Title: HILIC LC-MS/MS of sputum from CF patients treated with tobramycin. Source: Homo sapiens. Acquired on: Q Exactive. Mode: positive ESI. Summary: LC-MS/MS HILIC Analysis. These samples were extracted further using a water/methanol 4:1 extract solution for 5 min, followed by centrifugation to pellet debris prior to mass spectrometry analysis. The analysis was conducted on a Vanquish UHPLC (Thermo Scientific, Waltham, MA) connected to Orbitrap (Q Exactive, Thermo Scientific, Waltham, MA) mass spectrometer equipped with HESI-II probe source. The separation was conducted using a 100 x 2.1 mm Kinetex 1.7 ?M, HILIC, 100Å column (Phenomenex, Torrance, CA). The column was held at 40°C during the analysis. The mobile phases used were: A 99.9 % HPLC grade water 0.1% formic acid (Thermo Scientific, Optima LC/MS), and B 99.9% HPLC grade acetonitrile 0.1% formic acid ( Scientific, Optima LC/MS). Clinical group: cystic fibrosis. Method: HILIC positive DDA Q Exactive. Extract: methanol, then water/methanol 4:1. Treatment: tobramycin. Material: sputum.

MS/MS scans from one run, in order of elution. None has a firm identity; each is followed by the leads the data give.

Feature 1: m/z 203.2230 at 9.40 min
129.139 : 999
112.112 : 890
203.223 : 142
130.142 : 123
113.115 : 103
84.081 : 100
Likely Spermine, NCCCNCCCCNCCCN (C10H26N4, [M+H]+).

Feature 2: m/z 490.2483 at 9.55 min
490.248 : 999 = C18H37N5NaO9+ (precursor)
329.179 : 115 = C12H26N4NaO5+
346.158 : 95
185.090 : 29 = C6H14N2NaO3+
347.163 : 24
328.148 : 21 = C12H23N3NaO6+
311.168 : 9 = C12H24N4NaO4+
330.182 : 7
167.079 : 6 = C6H12N2NaO2+
112.036 : 6 = C3H7NNaO2+
331.938 : 5
Likely Tobramycin, NCC1OC(OC2C(N)CC(N)C(OC3OC(CO)C(O)C(N)C3O)C2O)C(N)CC1O (C18H37N5O9, [M+Na]+). Estimated probability 0.89.
Ranked candidates for C18H37N5O9 [M+Na]+: Tobramycin, NCC1OC(OC2C(N)CC(N)C(OC3OC(CO)C(O)C(N)C3O)C2O)C(N)CC1O 0.89 | none of these 0.11

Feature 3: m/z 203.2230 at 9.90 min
129.139 : 999 = C7H17N2+ (piece *CCCCNCCCN)
112.112 : 882
203.223 : 148 = C10H27N4+ (precursor)
130.142 : 118
84.081 : 104 = C5H10N+
113.115 : 98
Likely Spermine, NCCCNCCCCNCCCN (C10H26N4, [M+H]+). Estimated probability 0.83.
Ranked candidates for C10H26N4 [M+H]+: Spermine, NCCCNCCCCNCCCN 0.83 | none of these 0.17

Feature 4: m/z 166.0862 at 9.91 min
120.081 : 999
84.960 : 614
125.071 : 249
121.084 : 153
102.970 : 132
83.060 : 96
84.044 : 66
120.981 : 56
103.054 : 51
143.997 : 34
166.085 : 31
[M+H]+ of C9H11NO2; best candidate, uncertain: Phenylalanine, NC(Cc1ccccc1)C(=O)O.

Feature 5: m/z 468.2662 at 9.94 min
163.108 : 999 = C6H15N2O3+ (piece *OC1OC(CN)C(O)CC1N)
145.097 : 385 = C6H13N2O2+ (piece *C1OC(CN)C(O)CC1N)
205.118 : 295 = C8H17N2O4+
324.176 : 176 = C12H26N3O7+ (piece *OC1C(N)CC(N)C(OC2OC(CO)C(O)C(N)C2O)C1O)
127.087 : 153 = C6H11N2O+
98.060 : 100 = C5H8NO+
187.108 : 86 = C8H15N2O3+
164.111 : 76
162.076 : 76 = C6H12NO4+ (piece *C1OC(CO)C(O)C(N)C1O)
110.060 : 61 = C6H8NO+
128.070 : 56 = C6H10NO2+
81.034 : 36
325.179 : 35
146.101 : 32
84.044 : 30
102.055 : 29
206.122 : 28
144.065 : 22
Likely Tobramycin, NCC1OC(OC2C(N)CC(N)C(OC3OC(CO)C(O)C(N)C3O)C2O)C(N)CC1O (C18H37N5O9, [M+H]+). Estimated probability 0.89.
Ranked candidates for C18H37N5O9 [M+H]+: Tobramycin, NCC1OC(OC2C(N)CC(N)C(OC3OC(CO)C(O)C(N)C3O)C2O)C(N)CC1O 0.89 | none of these 0.11

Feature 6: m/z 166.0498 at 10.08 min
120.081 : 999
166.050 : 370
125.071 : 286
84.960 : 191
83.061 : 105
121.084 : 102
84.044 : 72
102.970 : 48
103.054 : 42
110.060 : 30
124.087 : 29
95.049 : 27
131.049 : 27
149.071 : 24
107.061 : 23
Ion formula probably C8H8NO3+. Much of the strong signal is not assigned to this ion.

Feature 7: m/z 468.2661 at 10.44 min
163.108 : 999 = C6H15N2O3+ (piece *OC1OC(CN)C(O)CC1N)
145.097 : 411 = C6H13N2O2+ (piece *C1OC(CN)C(O)CC1N)
205.118 : 287 = C8H17N2O4+
127.086 : 174 = C6H11N2O+
324.176 : 158 = C12H26N3O7+ (piece *OC1C(N)CC(N)C(OC2OC(CO)C(O)C(N)C2O)C1O)
98.060 : 125 = C5H8NO+
187.107 : 106 = C8H15N2O3+
162.076 : 71 = C6H12NO4+ (piece *C1OC(CO)C(O)C(N)C1O)
164.111 : 70
110.060 : 65 = C6H8NO+
128.070 : 49 = C6H10NO2+
81.034 : 49 = C5H5O+
102.055 : 40 = C4H8NO2+
84.044 : 34
206.122 : 34
325.179 : 29
146.101 : 26
144.065 : 21
Likely Tobramycin, NCC1OC(OC2C(N)CC(N)C(OC3OC(CO)C(O)C(N)C3O)C2O)C(N)CC1O (C18H37N5O9, [M+H]+). Class: Organooxygen compounds. Estimated probability 0.89.
Ranked candidates for C18H37N5O9 [M+H]+: Tobramycin, NCC1OC(OC2C(N)CC(N)C(OC3OC(CO)C(O)C(N)C3O)C2O)C(N)CC1O 0.89 | none of these 0.11

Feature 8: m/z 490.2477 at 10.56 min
490.248 : 999 = C18H37N5NaO9+ (precursor)
346.159 : 155 = C12H25N3NaO7+
329.179 : 116
263.226 : 46
345.290 : 37
263.253 : 35
267.336 : 35
185.090 : 35 = C6H14N2NaO3+
120.024 : 32
85.040 : 29 = C3H5N2O+
119.159 : 29
175.854 : 27
Ion formula probably C18H37N5NaO9+. Estimated probability 0.62.
Ranked candidates for C18H37N5O9 [M+Na]+: Tobramycin, NCC1OC(OC2C(N)CC(N)C(OC3OC(CO)C(O)C(N)C3O)C2O)C(N)CC1O 0.30 | none of these 0.70

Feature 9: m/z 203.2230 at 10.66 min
129.138 : 999 = C7H17N2+ (piece *CCCCNCCCN)
112.112 : 878
203.223 : 153 = C10H27N4+ (precursor)
130.142 : 138
84.081 : 115 = C5H10N+
113.115 : 100
Likely Spermine, NCCCNCCCCNCCCN (C10H26N4, [M+H]+). Estimated probability 0.83.
Ranked candidates for C10H26N4 [M+H]+: Spermine, NCCCNCCCCNCCCN 0.83 | none of these 0.17

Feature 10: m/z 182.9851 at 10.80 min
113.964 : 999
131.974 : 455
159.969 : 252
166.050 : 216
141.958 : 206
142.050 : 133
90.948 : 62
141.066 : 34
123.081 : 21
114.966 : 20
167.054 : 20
Likely inorganic or metal-containing ion. Estimated probability 0.80.

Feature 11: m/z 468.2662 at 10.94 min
163.108 : 999 = C6H15N2O3+ (piece *OC1OC(CN)C(O)CC1N)
145.097 : 376 = C6H13N2O2+ (piece *C1OC(CN)C(O)CC1N)
205.118 : 317 = C8H17N2O4+
324.176 : 173 = C12H26N3O7+ (piece *OC1C(N)CC(N)C(OC2OC(CO)C(O)C(N)C2O)C1O)
127.087 : 140 = C6H11N2O+
98.060 : 90 = C5H8NO+
187.108 : 87 = C8H15N2O3+
164.111 : 76
162.076 : 68 = C6H12NO4+ (piece *C1OC(CO)C(O)C(N)C1O)
110.060 : 68 = C6H8NO+
128.071 : 55 = C6H10NO2+
102.055 : 45 = C4H8NO2+
84.044 : 34
325.180 : 34
81.034 : 34
206.122 : 31
146.101 : 25
144.066 : 22
Likely Tobramycin, NCC1OC(OC2C(N)CC(N)C(OC3OC(CO)C(O)C(N)C3O)C2O)C(N)CC1O (C18H37N5O9, [M+H]+). Estimated probability 0.89.
Ranked candidates for C18H37N5O9 [M+H]+: Tobramycin, NCC1OC(OC2C(N)CC(N)C(OC3OC(CO)C(O)C(N)C3O)C2O)C(N)CC1O 0.89 | none of these 0.11

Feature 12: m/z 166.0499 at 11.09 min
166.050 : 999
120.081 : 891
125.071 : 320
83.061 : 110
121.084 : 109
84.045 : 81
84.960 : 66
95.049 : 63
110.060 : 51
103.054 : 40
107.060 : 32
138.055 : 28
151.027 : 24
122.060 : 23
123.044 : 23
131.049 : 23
Ion formula probably C8H8NO3+. Much of the strong signal is not assigned to this ion.

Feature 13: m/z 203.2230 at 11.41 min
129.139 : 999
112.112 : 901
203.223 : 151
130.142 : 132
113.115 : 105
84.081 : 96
Likely Spermine, NCCCNCCCCNCCCN (C10H26N4, [M+H]+).

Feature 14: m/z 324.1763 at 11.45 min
163.108 : 999 = C6H15N2O3+
205.118 : 175 = C8H17N2O4+
145.097 : 142 = C6H13N2O2+
84.044 : 74 = C4H6NO+
187.108 : 67 = C8H15N2O3+
162.076 : 60 = C6H12NO4+
112.112 : 50 = C7H14N+
164.112 : 42
273.327 : 37
144.066 : 36
107.108 : 36
117.001 : 32
211.166 : 29
Likely formula C12H25N3O7 ([M+H]+, ion C12H26N3O7+). Class: Organooxygen compounds. Estimated probability 0.98.
Ranked candidates for C12H25N3O7 [M+H]+: 4-O-(6-Amino-6-deoxy-glucopyranosyl)-2-deoxy-streptamine, NCC1OC(OC2C(N)CC(N)C(O)C2O)C(O)C(O)C1O 0.21 | Paromamine, NC1CC(N)C(OC2OC(CO)C(O)C(O)C2N)C(O)C1O 0.19 | Tobramycin, fragment AB or degraded, NC1CC(N)C(OC2OC(CO)C(O)C(N)C2O)C(O)C1O 0.18 | none of these 0.42

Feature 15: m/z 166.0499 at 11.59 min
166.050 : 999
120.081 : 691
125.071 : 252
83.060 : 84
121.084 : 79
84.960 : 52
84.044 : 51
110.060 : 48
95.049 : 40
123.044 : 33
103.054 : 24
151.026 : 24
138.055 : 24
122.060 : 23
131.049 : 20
Ion formula probably C8H8NO3+.

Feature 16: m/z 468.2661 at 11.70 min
163.108 : 999 = C6H15N2O3+ (piece *OC1OC(CN)C(O)CC1N)
145.097 : 378 = C6H13N2O2+ (piece *C1OC(CN)C(O)CC1N)
205.118 : 310 = C8H17N2O4+
127.086 : 158 = C6H11N2O+
324.176 : 154 = C12H26N3O7+ (piece *OC1C(N)CC(N)C(OC2OC(CO)C(O)C(N)C2O)C1O)
98.060 : 106 = C5H8NO+
187.108 : 87 = C8H15N2O3+
162.076 : 78 = C6H12NO4+ (piece *C1OC(CO)C(O)C(N)C1O)
164.111 : 76
110.060 : 71 = C6H8NO+
128.071 : 55 = C6H10NO2+
325.182 : 39
102.055 : 36
84.044 : 33
206.121 : 31
81.034 : 29
146.100 : 25
144.066 : 22
Likely Tobramycin, NCC1OC(OC2C(N)CC(N)C(OC3OC(CO)C(O)C(N)C3O)C2O)C(N)CC1O (C18H37N5O9, [M+H]+). Estimated probability 0.89.
Ranked candidates for C18H37N5O9 [M+H]+: Tobramycin, NCC1OC(OC2C(N)CC(N)C(OC3OC(CO)C(O)C(N)C3O)C2O)C(N)CC1O 0.89 | none of these 0.11

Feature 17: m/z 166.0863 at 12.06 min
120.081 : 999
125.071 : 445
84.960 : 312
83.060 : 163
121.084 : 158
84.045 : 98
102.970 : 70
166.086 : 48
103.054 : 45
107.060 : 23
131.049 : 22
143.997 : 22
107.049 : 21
[M+H]+ of C9H11NO2; a weak lead is Phenylalanine, NC(Cc1ccccc1)C(=O)O or something close to it.

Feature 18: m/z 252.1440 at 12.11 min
104.107 : 999 = C5H14NO+
252.143 : 867 = C10H22NO6+ (precursor)
132.102 : 219 = C6H14NO2+
136.061 : 190 = C4H10NO4+
216.871 : 58
105.110 : 56
Likely formula C10H22NO6 ([M]+, ion C10H22NO6+). Estimated probability 0.78.
Ranked candidates for C10H22NO6 [M]+: C[N+](C)(C)CCOC(=O)C(O)C(O)C(O)CO (in silico) 0.20 | none of these 0.80

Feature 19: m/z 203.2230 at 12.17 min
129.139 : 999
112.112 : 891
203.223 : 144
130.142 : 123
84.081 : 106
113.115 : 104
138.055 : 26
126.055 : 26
Likely Spermine, NCCCNCCCCNCCCN (C10H26N4, [M+H]+).

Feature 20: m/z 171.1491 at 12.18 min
171.149 : 999 = C9H19N2O+ (precursor)
100.112 : 670 = C6H14N+ (loss of C3H5NO)
89.071 : 441 = C3H9N2O+ (loss of C6H10)
142.147 : 213
139.112 : 127
83.086 : 110 = C6H11+ (loss of C3H8N2O)
121.101 : 97
109.101 : 93 = C8H13+ (loss of CH6N2O)
84.960 : 55
113.096 : 48 = C7H13O+ (loss of C2H6N2)
93.070 : 43 = C7H9+ (loss of C2H10N2O)
95.086 : 41 = C7H11+ (loss of C2H8N2O)
111.080 : 40 = C7H11O+ (loss of C2H8N2)
153.138 : 40 = C9H17N2+ (loss of H2O)
81.070 : 38 = C6H9+ (loss of C3H10N2O)
113.107 : 36 = C6H13N2+ (loss of C3H6O)
126.128 : 35 = C8H16N+ (loss of CH3NO)
138.828 : 30
[M+H]+ of C9H18N2O; best candidate, uncertain: 2-amino-N-cyclohexylpropanamide, CC(N)C(=O)NC1CCCCC1. Estimated probability 0.54.
Ranked candidates for C9H18N2O [M+H]+: 2-amino-N-cyclohexylpropanamide, CC(N)C(=O)NC1CCCCC1 0.54 | 1-Cyclohexyl-3-ethylurea, CCNC(=O)NC1CCCCC1 0.04 | none of these 0.42

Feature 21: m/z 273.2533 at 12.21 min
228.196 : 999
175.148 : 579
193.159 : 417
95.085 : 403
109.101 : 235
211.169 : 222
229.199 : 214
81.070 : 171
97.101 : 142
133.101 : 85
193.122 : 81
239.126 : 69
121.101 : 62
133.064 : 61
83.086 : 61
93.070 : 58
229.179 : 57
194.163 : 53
Mass differences fit C2H7N to 228.196. Small ions: 97.101 C7H13+, 95.085 C7H11+, 83.086 C6H11+. Candidate ion formulas, none certain: C15H33N2O2+ (score 0.13, explains 52%). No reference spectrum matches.

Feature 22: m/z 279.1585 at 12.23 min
149.023 : 999 = C8H5O3+
262.021 : 132
150.027 : 127
219.057 : 82
191.071 : 25
Likely formula C16H22O4 ([M+H]+, ion C16H23O4+). Estimated probability 0.86.
Ranked candidates for C16H22O4 [M+H]+: Dibutyl phthalate, CCCCOC(=O)c1ccccc1C(=O)OCCCC 0.30 | Diisobutyl phthalate, CC(C)COC(=O)c1ccccc1C(=O)OCC(C)C 0.06 | di-sec-butyl phthalate, CCC(C)OC(=O)c1ccccc1C(=O)OC(C)CC 0.04 | none of these 0.60

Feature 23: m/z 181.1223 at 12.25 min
181.122 : 999 = C11H17O2+ (precursor)
135.117 : 196 = C10H15+ (loss of CH2O2)
163.112 : 170 = C11H15O+ (loss of H2O)
107.086 : 107 = C8H11+ (loss of C3H6O2)
121.101 : 63 = C9H13+ (loss of C2H4O2)
111.968 : 59
95.085 : 53 = C7H11+ (loss of C4H6O2)
145.101 : 43 = C11H13+ (loss of 2 H2O)
123.080 : 41 = C8H11O+ (loss of C3H6O)
93.070 : 40 = C7H9+ (loss of C4H8O2)
139.075 : 36 = C8H11O2+ (loss of C3H6)
129.979 : 30
164.115 : 29
122.068 : 29
81.070 : 27 = C6H9+
136.120 : 26
121.065 : 20 = C8H9O+ (loss of C3H8O)
140.991 : 12
Likely Dihydroactinidiolide, CC1(C)CCCC2(C)OC(=O)C=C12 (C11H16O2, [M+H]+). Estimated probability 0.82.
Ranked candidates for C11H16O2 [M+H]+: Dihydroactinidiolide, CC1(C)CCCC2(C)OC(=O)C=C12 0.82 | none of these 0.18

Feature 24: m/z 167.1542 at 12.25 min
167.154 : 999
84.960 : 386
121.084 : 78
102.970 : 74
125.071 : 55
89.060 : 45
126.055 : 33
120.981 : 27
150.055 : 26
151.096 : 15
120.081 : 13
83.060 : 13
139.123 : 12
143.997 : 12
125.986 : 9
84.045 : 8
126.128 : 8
Ion formula probably C10H19N2+.

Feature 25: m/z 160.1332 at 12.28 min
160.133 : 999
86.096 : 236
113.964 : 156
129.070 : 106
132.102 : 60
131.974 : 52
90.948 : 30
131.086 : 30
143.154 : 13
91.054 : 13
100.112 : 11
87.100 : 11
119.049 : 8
Ion formula C8H18NO2+; adduct and structure open. May be an in-source fragment.
